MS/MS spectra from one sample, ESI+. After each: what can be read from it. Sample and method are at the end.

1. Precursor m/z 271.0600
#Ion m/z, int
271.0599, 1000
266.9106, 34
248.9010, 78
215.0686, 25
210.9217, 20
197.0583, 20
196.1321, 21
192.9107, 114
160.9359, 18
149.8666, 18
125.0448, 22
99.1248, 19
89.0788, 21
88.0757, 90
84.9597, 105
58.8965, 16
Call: Tentative composition C15H11O5+. Another ion of the same compound would help confirm this. tR 199 s.

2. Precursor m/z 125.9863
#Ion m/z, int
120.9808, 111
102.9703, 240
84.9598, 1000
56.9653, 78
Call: Likely calcium adduct ion: CaC3H4NO2+. tR 200 s.

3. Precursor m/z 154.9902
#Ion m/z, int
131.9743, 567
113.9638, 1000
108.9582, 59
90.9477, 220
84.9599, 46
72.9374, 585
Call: Reads as inorganic or metal-containing ion. tR 210 s.

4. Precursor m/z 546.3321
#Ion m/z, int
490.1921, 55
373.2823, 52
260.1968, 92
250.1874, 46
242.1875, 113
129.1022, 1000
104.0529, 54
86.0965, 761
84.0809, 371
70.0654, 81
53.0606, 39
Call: Fragments with one fitting formula: 129.1022 C6H13N2O+, 86.0965 C5H12N+, 84.0809 C5H10N+, 70.0654 C4H8N+. Formula: undetermined. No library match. tR 210 s.

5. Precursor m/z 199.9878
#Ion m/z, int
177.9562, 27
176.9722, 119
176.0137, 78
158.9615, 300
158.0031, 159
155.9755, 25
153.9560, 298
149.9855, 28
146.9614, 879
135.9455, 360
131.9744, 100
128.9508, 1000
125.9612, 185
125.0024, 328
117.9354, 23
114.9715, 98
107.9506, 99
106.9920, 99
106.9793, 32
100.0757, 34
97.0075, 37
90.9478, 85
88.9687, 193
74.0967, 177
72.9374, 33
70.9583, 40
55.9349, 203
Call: Reads as inorganic or metal-containing ion. tR 211 s.

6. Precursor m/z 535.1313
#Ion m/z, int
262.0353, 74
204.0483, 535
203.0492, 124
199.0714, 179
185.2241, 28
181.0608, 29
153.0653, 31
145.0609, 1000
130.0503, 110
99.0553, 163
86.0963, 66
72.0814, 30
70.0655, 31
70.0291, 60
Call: Fragments with one fitting formula: 145.0609 C5H9N2O3+, 130.0503 C5H8NO3+, 99.0553 C4H7N2O+, 86.0963 C5H12N+, 70.0291 C3H4NO+. Tentative formulas, best first: C23H27N4O7S2+ (score 0.10, explains 93%). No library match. tR 211 s.

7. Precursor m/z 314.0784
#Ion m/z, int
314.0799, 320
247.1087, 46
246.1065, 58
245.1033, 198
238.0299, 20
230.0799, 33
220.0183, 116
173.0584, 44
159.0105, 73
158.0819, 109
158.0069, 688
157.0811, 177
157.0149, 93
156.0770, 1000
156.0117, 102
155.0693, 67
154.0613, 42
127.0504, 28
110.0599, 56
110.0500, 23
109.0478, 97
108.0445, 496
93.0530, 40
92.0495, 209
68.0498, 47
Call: Fragments with one fitting formula: 158.0819 C7H12NO3+, 156.0770 C6H10N3O2+, 110.0599 C6H8NO+, 108.0445 C6H6NO+, 92.0495 C6H6N+. Formula: undetermined. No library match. tR 214 s.

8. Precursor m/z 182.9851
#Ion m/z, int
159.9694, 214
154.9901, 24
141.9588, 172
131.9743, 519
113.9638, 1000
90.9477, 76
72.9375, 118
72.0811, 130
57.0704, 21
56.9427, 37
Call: Reads as inorganic or metal-containing ion. tR 217 s.

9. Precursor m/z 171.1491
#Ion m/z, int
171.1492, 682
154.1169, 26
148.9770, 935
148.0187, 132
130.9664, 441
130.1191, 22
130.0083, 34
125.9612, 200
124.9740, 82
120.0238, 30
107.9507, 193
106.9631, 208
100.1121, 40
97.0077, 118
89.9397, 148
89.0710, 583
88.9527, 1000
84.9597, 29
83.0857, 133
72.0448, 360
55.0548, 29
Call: Tentative composition C9H19N2O+. Some main peaks are unassigned, so the spectrum may be mixed. tR 217 s.

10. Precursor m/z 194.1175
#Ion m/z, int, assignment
194.1176, 1000, C11H16NO2+ (precursor)
136.0477, 14, 
135.0440, 577, C8H7O2+ loss of C3H9N
107.0491, 31, C7H7O+ loss of C4H9NO
89.0597, 12, 
58.0656, 167, C3H8N+
Call: Tentatively (4-carboxyphenyl)methyl-trimethylazanium, C[N+](C)(C)Cc1ccc(C(=O)O)cc1 (C11H16NO2, [M]+). tR 218 s.
Structure candidates for C11H16NO2 [M]+, most likely first: (4-carboxyphenyl)methyl-trimethylazanium, C[N+](C)(C)Cc1ccc(C(=O)O)cc1 58% | (3-carboxyphenyl)methyl-trimethylazanium, C[N+](C)(C)Cc1cccc(C(=O)O)c1 6% | none of these 36%

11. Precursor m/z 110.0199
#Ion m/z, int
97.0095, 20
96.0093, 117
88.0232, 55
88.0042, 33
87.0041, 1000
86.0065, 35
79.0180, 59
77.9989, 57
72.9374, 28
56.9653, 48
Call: Likely magnesium adduct ion: MgC2H7O2Na+. tR 222 s.

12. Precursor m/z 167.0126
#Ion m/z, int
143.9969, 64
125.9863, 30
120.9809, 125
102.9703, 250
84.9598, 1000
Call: Reads as inorganic or metal-containing ion. tR 223 s.

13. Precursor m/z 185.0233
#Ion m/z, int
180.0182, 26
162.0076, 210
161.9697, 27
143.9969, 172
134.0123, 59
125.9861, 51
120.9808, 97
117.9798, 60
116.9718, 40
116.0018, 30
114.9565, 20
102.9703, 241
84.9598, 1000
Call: Likely calcium adduct ion: CaC5H9N2O3+. tR 224 s.

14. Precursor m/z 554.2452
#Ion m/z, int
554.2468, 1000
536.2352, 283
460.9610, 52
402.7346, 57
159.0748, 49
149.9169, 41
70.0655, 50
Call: Losses from the precursor: H2O to 536.2352. Fragments with one fitting formula: 70.0655 C4H8N+. Formula: undetermined. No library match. tR 226 s.

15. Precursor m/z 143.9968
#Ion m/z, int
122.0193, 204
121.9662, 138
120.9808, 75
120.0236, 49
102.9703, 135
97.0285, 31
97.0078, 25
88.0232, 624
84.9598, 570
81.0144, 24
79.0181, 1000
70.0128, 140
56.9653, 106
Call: Reads as inorganic or metal-containing ion. This scan alone may not settle the call. tR 227 s.

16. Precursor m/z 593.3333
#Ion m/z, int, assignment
593.3334, 181, C33H45N4O6+ (precursor)
469.2561, 64, 
468.2492, 108, C26H34N3O5+
345.1762, 110, 
344.1730, 1000, C19H24N2O4+•
343.1655, 420, C19H23N2O4+
285.1591, 67, C17H21N2O2+
271.1436, 31, 
164.0706, 21, 
Call: Ion C33H45N4O6+, likely [M+H]+ of C33H44N4O6; structure open. Class: Tetrapyrroles and derivatives. tR 229 s.
Structure candidates for C33H44N4O6 [M+H]+, most likely first: CCC1=C(C)C(Cc2[nH]c(C=C3N=C(CC4NC(=O)C(C)C4CC)C(C)=C3CCC(=O)O)c(CCC(=O)O)c2C)NC1=O (in silico) 16% | none of these 84%
